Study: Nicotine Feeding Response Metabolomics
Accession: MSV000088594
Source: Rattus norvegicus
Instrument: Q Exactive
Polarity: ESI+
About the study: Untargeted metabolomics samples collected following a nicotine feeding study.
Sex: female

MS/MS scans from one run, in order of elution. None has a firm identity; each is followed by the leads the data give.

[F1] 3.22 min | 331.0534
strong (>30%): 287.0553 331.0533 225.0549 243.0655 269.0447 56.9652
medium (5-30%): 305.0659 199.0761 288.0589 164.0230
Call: Unknown.

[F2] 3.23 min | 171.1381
strong (>30%): 71.0495 [C4H7O+] 88.9527
medium (5-30%): 111.0807 [C7H11O+ loss of C3H8O] 171.1382 [precursor] 85.0649 [C5H9O+ loss of C5H10O] 93.0700 [C7H9+ loss of C3H10O2] 69.0703 [C5H9+] 89.0710 107.0856 [C8H11+ loss of C2H8O2] 100.1123
Call: Probably FA 10:1, C10H18O2, as [M+H]+. Estimated probability 0.78.

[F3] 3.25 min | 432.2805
strong (>30%): 89.0598 [C4H9O2+ from *CCOCCO] 133.0863 [C6H13O3+ from *CCOCCOCCO]
medium (5-30%): 177.1125 [C8H17O4+ from *CCOCCOCCOCCO] 415.2542 [C18H39O10+ loss of NH3] 90.0632 87.0442 [C4H7O2+]
weak (<5%): 134.0896
Call: [M+NH4]+ of C18H38O10, probably Nonaethylene glycol, OCCOCCOCCOCCOCCOCCOCCOCCOCCO. Class: Organooxygen compounds. Estimated probability 0.88.
Chance of each structure for C18H38O10 [M+NH4]+: Nonaethylene glycol, OCCOCCOCCOCCOCCOCCOCCOCCOCCO 88%; none of these 12%

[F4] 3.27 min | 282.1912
strong (>30%): 89.0598 [C4H9O2+] 282.1913 [precursor] 133.0863 [C6H13O3+]
medium (5-30%): 177.1124 [C8H17O4+] 91.8901 130.0866
weak (<5%): 90.0632 188.0707 84.0809 150.0916
Call: [M+NH4]+ of C12H24O6, probably 18-Crown-6, C1COCCOCCOCCOCCOCCO1. Class: Organooxygen compounds. Estimated probability 0.78.
Chance of each structure for C12H24O6 [M+NH4]+: 18-Crown-6, C1COCCOCCOCCOCCOCCO1 78%; none of these 22%

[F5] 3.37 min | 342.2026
strong (>30%): 279.1341 [C14H19N2O4+ loss of C2H9NO] 175.1233 [C11H15N2+] 237.1235 [C12H17N2O3+]
medium (5-30%): 148.1124 [C10H14N+] 219.1130 280.1376 192.1023 [C11H14NO2+] 191.1183 [C11H15N2O+] 122.0603 [C7H8NO+] 134.0967 [C9H12N+]
Call: Likely formula C16H24N2O5 ([M+NH4]+, ion C16H28N3O5+). Estimated probability 0.88.
Chance of each structure for C16H24N2O5 [M+NH4]+: CCOCc1ccc(C=O)n1CCCCC(NC(C)=O)C(=O)O (in silico) 22%; none of these 78%

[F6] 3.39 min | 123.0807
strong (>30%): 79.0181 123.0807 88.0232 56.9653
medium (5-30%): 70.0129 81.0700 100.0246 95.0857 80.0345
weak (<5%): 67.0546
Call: Likely formula C8H10O ([M+H]+, ion C8H11O+).

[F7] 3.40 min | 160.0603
strong (>30%): 132.0658 [C5H10NO3+ loss of CO] 129.0662 113.9640 86.0602 [C4H8NO+ loss of C2H2O3] 102.0551 [C4H8NO2+ loss of C2H2O2] 114.0552 [C5H8NO2+ loss of CH2O2] 88.0394 [C3H6NO2+ loss of C3H4O2]
medium (5-30%): 160.0605 [precursor] 138.0344 131.9745
Call: Composition C6H10NO4+; not identified further. Estimated probability 0.98.
Chance of each structure: N-(2-hydroxyethyl)iminodiacetic acid, O=C(O)CN(CCO)CC(=O)O as [M+H-H2O]+ 26%; 2-(2-oxomorpholin-4-yl)acetic acid, O=C(O)CN1CCOC(=O)C1 as [M+H]+ 5%; none of these 69%

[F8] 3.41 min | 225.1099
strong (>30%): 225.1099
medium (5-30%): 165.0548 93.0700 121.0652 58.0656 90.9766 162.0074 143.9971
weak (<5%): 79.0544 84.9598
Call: Tentative composition C10H18NaO4+.
